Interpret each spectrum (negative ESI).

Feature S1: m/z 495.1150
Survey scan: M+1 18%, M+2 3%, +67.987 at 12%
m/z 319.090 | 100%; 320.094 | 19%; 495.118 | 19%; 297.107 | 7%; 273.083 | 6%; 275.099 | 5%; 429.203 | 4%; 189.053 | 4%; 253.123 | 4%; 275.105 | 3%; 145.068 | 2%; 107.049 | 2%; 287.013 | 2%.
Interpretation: Tentative composition C22H23O13-. This scan alone may not settle the call. Retention 340 s. CE 15.

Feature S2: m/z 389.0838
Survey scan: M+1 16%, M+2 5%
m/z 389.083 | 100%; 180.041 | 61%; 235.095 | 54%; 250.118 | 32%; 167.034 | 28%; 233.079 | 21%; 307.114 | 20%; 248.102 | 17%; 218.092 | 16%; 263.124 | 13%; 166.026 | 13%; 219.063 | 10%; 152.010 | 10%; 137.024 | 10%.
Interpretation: Formula candidates: C15H21N2O6S2-, score 0.08. Retention 300 s. CE 15.

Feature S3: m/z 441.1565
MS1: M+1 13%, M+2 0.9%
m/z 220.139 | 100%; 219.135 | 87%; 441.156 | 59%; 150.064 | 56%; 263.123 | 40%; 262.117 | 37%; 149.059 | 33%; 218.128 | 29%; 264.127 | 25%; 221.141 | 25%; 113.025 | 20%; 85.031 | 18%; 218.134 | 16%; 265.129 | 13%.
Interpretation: Tentative composition C21H27O10-. What was isolated is the M+2 isotope of that ion. Retention 345 s. CE 15.

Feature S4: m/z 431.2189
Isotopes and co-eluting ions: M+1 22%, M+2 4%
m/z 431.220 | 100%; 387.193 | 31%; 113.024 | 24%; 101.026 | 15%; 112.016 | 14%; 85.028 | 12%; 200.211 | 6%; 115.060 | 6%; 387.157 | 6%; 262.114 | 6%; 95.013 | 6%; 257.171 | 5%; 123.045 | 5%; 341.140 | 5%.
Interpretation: Unknown. Retention 372 s. CE 15.

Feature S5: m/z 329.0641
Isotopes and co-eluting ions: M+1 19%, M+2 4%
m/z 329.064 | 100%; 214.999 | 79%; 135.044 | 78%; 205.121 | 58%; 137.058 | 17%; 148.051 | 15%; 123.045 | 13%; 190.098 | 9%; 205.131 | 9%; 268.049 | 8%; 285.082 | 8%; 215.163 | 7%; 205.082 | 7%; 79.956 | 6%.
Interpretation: Formula candidates: C13H17N2O4S2-, score 0.13. Retention 305 s. CE 15.

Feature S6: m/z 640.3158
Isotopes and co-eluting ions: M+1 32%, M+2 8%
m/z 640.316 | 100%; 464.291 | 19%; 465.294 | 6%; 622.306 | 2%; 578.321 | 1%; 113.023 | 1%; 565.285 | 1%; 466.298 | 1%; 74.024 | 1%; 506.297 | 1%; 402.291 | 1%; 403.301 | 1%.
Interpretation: Formula candidates: C35H46NO10-, score 0.29. Retention 359 s. CE 15.

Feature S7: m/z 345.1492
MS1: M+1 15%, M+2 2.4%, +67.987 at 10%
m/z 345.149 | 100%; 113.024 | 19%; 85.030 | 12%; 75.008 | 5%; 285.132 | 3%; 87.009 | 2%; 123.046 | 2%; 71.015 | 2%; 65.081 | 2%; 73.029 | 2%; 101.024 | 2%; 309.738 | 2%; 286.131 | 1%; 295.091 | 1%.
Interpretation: Formula candidates: C16H26O6P-, score 0.48. Retention 302 s. CE 15.

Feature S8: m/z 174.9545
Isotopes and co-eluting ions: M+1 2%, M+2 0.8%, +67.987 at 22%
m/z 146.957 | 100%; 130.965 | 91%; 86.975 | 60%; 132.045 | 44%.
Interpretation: Likely inorganic or metal-containing ion. This scan alone may not settle the call. Confidence 0.78. Retention 331 s. CE 15.

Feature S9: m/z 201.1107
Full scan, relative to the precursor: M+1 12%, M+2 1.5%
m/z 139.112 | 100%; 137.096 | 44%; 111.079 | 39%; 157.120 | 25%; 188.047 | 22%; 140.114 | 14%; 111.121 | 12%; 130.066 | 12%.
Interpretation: Neutral losses: CH2O2 + H2O to 137.096. C10H17O4-; most likely C10H18O4 as [M-H]-. No structure assigned. Confidence 0.74. Retention 373 s. CE 15.

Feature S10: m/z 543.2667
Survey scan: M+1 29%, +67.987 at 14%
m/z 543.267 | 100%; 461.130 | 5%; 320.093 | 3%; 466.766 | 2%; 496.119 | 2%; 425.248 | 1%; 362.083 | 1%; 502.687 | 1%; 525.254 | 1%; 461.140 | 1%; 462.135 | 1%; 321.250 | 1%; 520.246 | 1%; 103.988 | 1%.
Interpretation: Neutral losses: H2O to 525.254. Retention 344 s. CE 15.

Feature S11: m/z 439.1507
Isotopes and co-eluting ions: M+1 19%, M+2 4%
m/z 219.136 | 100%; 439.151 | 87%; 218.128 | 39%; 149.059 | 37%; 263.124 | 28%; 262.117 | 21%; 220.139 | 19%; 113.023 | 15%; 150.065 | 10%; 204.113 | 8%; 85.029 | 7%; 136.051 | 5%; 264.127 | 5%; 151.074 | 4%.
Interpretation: Formula candidates: C15H27N4O9S-, score 0.19. Retention 343 s. CE 15.

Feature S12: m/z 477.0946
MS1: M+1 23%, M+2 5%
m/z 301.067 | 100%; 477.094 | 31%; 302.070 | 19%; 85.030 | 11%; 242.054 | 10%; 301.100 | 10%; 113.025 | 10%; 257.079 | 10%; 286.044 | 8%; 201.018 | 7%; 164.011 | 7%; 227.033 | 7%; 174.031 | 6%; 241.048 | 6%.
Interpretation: No confident match or formula. Retention 319 s. CE 15.

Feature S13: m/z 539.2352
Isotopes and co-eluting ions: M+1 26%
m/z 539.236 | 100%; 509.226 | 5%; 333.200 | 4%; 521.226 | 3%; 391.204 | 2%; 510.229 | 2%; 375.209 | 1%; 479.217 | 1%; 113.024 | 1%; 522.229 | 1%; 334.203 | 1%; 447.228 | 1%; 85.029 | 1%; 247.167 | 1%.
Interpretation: Neutral losses: H2O to 521.226, CH2O to 509.226, C2H4O2 to 479.217. Formula candidates: C24H35N4O10-, score 0.21. Retention 375 s. CE 15.

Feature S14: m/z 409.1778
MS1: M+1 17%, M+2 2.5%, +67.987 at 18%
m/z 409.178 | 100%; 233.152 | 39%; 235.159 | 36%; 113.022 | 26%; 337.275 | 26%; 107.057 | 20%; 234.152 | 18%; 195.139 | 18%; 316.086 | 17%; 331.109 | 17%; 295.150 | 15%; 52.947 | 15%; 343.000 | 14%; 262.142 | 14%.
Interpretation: Not annotated. Retention 335 s. CE 15.

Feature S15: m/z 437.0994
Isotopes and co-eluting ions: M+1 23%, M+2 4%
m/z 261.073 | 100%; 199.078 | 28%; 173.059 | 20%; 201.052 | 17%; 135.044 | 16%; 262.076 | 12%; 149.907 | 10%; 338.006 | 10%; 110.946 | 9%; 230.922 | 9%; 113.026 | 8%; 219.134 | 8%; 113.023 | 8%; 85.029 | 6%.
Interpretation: Formula candidates: C14H23N4O8P2-, score 0.24. Retention 330 s. CE 15.

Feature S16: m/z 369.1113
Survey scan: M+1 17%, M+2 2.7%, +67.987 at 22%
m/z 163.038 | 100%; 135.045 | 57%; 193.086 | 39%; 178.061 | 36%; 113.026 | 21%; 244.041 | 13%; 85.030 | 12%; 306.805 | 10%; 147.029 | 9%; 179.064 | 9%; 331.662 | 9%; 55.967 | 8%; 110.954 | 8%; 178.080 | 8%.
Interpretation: Formula candidates: C18H18N4O3P-, score 0.10. Retention 350 s. CE 15.

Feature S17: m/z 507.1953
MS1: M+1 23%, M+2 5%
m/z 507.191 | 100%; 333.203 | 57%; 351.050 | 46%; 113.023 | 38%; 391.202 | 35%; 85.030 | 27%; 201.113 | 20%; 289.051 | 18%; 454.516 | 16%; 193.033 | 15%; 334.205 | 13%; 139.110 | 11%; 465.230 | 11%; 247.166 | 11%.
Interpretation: No confident match or formula. Retention 375 s. CE 15.

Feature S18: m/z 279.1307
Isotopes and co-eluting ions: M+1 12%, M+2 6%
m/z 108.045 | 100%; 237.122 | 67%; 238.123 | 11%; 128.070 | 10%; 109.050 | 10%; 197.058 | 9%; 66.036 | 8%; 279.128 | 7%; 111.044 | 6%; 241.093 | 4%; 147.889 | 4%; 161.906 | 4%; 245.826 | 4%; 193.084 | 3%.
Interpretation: Neutral losses: C2H2O to 237.122. Formula candidates: C9H19N4O6-, score 0.33. Retention 292 s. CE 15.

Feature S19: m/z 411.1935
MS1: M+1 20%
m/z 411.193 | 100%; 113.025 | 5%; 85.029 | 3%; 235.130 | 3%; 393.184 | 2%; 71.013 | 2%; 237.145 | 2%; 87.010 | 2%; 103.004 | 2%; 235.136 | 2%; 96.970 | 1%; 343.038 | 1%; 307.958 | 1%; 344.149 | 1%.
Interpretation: Neutral losses: H2O to 393.184. Formula candidates: C23H27N2O5-, score 0.53. The first would be C23H28N2O5 as [M-H]-. Retention 371 s. CE 15.

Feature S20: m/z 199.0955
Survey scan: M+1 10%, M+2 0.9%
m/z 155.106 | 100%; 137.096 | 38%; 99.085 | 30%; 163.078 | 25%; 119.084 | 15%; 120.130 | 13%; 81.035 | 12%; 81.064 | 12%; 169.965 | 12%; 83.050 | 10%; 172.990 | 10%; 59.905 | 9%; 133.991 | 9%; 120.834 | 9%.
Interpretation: Neutral losses: CO2 to 155.106. Composition C10H15O4-; not identified further. This scan alone may not settle the call. Retention 338 s. CE 15.

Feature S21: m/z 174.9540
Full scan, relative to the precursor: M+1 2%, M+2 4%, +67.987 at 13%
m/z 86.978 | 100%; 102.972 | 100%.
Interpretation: Likely inorganic or metal-containing ion. This scan alone may not settle the call. Confidence 0.77. Retention 297 s. CE 15.

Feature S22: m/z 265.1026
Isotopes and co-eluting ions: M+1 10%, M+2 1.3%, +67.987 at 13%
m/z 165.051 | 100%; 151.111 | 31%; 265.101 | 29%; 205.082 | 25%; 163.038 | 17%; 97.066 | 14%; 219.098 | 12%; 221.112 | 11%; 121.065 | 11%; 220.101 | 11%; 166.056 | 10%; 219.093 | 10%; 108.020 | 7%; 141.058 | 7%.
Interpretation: Neutral losses: CO2 to 221.112, CH2O2 to 219.098, C2H4O2 to 205.082. Retention 317 s. CE 15.

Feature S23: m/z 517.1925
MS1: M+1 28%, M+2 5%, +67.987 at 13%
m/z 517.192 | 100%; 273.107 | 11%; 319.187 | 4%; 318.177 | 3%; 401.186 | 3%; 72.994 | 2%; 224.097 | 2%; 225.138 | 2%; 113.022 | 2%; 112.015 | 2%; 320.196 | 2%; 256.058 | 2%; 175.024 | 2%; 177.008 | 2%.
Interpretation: Unknown. Retention 365 s. CE 15.

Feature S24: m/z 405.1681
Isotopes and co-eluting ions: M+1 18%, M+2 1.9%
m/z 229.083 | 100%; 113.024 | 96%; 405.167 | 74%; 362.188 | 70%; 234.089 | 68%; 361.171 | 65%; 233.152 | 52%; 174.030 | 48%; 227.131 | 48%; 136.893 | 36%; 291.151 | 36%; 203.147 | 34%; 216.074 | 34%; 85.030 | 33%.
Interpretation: Not annotated. Retention 336 s. CE 15.

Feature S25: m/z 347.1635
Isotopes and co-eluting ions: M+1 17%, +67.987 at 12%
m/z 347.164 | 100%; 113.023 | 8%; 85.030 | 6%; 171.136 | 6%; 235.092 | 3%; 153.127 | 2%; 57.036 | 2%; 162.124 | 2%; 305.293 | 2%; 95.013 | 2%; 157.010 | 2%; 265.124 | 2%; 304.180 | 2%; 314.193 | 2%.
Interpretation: Unknown. Retention 355 s. CE 15.

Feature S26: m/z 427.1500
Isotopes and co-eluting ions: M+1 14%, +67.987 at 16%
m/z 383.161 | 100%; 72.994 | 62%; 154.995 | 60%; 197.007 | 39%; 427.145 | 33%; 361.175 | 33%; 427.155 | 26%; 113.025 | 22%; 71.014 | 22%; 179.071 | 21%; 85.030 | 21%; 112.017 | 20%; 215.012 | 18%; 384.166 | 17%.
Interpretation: Neutral losses: CO2 to 383.161. Retention 291 s. CE 15.

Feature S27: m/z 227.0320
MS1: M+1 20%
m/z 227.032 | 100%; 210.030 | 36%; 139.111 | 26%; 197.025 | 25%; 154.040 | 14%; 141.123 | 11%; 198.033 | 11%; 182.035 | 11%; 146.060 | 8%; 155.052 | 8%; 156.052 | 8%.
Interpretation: Tentative composition C11H8NaO4-. This ion alone may not settle the call. Retention 340 s. CE 15.

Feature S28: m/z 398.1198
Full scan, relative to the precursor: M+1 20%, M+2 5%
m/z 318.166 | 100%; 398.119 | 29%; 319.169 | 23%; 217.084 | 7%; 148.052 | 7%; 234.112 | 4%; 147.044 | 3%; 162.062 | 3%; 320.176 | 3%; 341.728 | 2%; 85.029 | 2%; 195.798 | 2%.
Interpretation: Neutral losses: SO3 to 318.166. Formula candidates: C17H24N3O4S2-, score 0.09. Retention 310 s. CE 15.

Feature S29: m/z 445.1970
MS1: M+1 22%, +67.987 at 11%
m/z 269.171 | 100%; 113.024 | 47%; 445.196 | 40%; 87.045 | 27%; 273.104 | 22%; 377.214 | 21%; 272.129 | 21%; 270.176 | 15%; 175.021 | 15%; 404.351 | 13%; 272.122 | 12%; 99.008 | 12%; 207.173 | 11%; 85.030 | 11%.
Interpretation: Fragment formulas: 272.129 C16H18NO3-, 113.024 C5H5O3-, 87.045 C4H7O2-. Tentative composition C23H29N2O7-. Retention 367 s. CE 15.

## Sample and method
Instrument: Waters SYNAPT G2-S
